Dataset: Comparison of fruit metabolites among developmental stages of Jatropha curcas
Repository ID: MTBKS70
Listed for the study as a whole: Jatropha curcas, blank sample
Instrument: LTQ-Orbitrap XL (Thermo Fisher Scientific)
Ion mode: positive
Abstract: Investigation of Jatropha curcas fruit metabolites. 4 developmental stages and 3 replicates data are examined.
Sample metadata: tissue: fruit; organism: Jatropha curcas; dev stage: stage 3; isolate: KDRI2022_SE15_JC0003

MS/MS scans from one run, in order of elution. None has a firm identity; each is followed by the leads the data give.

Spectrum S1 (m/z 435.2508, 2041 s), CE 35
155.0745 2
173.0378 3
263.2628 19
337.2372 100 C20H33O4+ (CH7O3P lost)
416.9611 65
Assignment: Likely the lipid LPA 18:2 (C21H39O7P, [M+H]+). A better scan would help confirm this. Estimated probability 0.71.

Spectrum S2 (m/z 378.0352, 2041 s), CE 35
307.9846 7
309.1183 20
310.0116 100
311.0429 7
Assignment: Likely inorganic or metal-containing ion. A better scan would help confirm this. Estimated probability 0.78.

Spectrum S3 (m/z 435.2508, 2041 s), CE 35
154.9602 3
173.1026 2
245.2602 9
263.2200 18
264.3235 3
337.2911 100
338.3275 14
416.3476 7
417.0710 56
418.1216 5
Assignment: Tentative composition C21H40O7P+. A better scan would help confirm this. Much of the strong signal is not assigned to this ion.

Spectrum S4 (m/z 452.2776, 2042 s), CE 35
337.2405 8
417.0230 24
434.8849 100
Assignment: Tentative composition C21H43NO7P+. Another ion of the same compound would help confirm this. Much of the strong signal is not assigned to this ion.

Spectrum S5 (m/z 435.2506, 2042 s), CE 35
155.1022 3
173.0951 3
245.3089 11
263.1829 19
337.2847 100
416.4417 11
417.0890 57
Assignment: Tentative composition C21H40O7P+. A better scan would help confirm this. Much of the strong signal is not assigned to this ion.

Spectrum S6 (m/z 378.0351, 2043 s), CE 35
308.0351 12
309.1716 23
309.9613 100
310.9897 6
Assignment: Likely inorganic or metal-containing ion. A better scan would help confirm this. Estimated probability 0.78.

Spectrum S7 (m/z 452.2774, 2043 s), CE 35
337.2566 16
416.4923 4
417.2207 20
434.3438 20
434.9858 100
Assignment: Tentative composition C21H43NO7P+. Another ion of the same compound would help confirm this. Much of the strong signal is not assigned to this ion.

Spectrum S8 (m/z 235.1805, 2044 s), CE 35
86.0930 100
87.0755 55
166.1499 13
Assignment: Tentative composition C14H23N2O+. Much of the strong signal is not assigned to this ion.

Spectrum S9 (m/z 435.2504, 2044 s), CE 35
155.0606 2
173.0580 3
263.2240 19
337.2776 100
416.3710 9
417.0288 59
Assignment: Tentative composition C21H40O7P+. A better scan would help confirm this. Much of the strong signal is not assigned to this ion.

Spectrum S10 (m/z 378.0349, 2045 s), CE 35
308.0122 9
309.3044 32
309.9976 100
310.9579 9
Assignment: Likely inorganic or metal-containing ion. A better scan would help confirm this. Estimated probability 0.78.

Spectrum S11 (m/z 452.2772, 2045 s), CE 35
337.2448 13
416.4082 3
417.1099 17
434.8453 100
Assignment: Tentative composition C21H43NO7P+. Another ion of the same compound would help confirm this. Much of the strong signal is not assigned to this ion.

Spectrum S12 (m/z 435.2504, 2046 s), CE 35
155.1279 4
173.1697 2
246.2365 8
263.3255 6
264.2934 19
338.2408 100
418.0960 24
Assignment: Tentative composition C21H40O7P+. A better scan would help confirm this. Much of the strong signal is not assigned to this ion.

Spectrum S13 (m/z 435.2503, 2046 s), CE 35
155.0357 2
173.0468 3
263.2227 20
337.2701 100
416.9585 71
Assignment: Tentative composition C21H40O7P+. A better scan would help confirm this. Much of the strong signal is not assigned to this ion.

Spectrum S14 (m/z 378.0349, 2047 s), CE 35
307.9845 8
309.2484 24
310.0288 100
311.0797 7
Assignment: Likely inorganic or metal-containing ion. A better scan would help confirm this. Estimated probability 0.78.

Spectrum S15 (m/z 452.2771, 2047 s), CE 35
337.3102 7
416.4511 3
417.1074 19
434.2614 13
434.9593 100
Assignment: Tentative composition C21H43NO7P+. Another ion of the same compound would help confirm this. Much of the strong signal is not assigned to this ion.
